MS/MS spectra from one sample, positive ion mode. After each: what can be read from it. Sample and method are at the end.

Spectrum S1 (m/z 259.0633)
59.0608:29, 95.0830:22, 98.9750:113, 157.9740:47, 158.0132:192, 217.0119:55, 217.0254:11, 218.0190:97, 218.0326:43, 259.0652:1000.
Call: Reads as iron adduct ion (FeC13H17NO+). Observed at 11.2 min.

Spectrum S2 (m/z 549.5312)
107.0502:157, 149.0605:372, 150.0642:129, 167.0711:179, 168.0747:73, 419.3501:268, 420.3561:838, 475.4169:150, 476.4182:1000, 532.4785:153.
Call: Fragments with one fitting formula: 107.0502 C7H7O+. Formula: undetermined. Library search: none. Observed at 8.3 min.

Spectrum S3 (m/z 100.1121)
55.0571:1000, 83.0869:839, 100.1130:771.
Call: Ion formula C6H14N+; adduct and structure open. Observed at 18.1 min.

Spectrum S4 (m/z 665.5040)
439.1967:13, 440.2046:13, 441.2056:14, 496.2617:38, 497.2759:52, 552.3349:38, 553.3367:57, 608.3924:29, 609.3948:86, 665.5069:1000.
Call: Ion formula C41H70NaO5+; adduct and structure open. This ion alone may not settle the call. Observed at 7.7 min.

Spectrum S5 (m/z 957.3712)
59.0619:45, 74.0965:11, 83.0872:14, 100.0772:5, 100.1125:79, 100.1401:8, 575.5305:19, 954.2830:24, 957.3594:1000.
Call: Fragments with one fitting formula: 100.1125 C6H14N+, 74.0965 C4H12N+. Formula: undetermined. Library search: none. Observed at 10.5 min.

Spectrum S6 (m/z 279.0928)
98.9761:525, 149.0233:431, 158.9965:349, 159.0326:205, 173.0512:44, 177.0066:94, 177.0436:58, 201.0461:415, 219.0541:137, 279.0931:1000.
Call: Ion formula C18H16OP+; adduct and structure open. Some main peaks are unassigned, so the spectrum may be mixed. Observed at 16.7 min.

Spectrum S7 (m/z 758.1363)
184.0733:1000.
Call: Candidate ion formulas, none certain: C23H37NO25P+ (score 0.09, explains 75%). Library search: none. Observed at 6.9 min.

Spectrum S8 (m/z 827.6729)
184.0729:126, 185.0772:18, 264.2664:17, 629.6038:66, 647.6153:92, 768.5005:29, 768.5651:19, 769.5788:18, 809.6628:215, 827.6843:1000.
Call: Losses from the precursor: H2O to 809.6628, C6H12O6 to 647.6153. Formula: undetermined. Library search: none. Observed at 7.8 min.

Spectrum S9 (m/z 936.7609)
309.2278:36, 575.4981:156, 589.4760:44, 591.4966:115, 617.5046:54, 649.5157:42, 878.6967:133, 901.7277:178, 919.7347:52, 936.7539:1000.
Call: Losses from the precursor: NH3 to 919.7347, H2O + NH3 to 901.7277. Formula: undetermined. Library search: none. Observed at 9.2 min.

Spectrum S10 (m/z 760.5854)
184.0723:175 C5H15NO4P+, 185.0768:11, 281.0532:12, 760.5814:1000 C42H83NO8P+ (precursor).
Call: Ion C42H83NO8P+, likely [M+H]+ of C42H82NO8P; structure open. Observed at 14.4 min.

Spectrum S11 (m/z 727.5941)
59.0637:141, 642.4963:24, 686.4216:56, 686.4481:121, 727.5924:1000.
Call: Ion formula probably C45H79N2O5+. This ion alone may not settle the call. Observed at 7.8 min.

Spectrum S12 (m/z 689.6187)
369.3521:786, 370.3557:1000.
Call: Ion formula probably C48H81O2+. Observed at 10.4 min.

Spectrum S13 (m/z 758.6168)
86.0978:47, 125.0002:100 C2H6O4P+, 184.0727:1000, 184.9620:78, 496.3385:78, 756.1358:207.
Call: Ion C42H85N3O6P+, likely [M+NH4]+ of C42H81N2O6P; structure open. Observed at 6.5 min.

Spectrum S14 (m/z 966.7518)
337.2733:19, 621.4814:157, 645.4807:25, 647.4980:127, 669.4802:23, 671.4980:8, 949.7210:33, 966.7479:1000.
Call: Ion formula C63H100NO6+; adduct and structure open. This scan alone may not settle the call. Observed at 9.7 min.

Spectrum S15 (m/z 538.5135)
236.2371:129 C16H30N+, 264.2679:628 C18H34N+, 281.0526:160, 282.2825:90, 283.0505:267, 417.0329:130, 502.4985:91 C34H64NO+ (2 H2O lost), 505.1069:191, 520.5091:1000 C34H66NO2+ (H2O lost), 521.1356:144.
Call: A weak lead: Cer 34:1;O2, C34H67NO3, [M+H]+. Observed at 7.0 min.

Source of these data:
Source: Homo sapiens
Material: serum
Time: 3 months
Clinical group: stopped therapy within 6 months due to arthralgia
Method: positive mode
Treatment: aromatase inhibitor therapy
Data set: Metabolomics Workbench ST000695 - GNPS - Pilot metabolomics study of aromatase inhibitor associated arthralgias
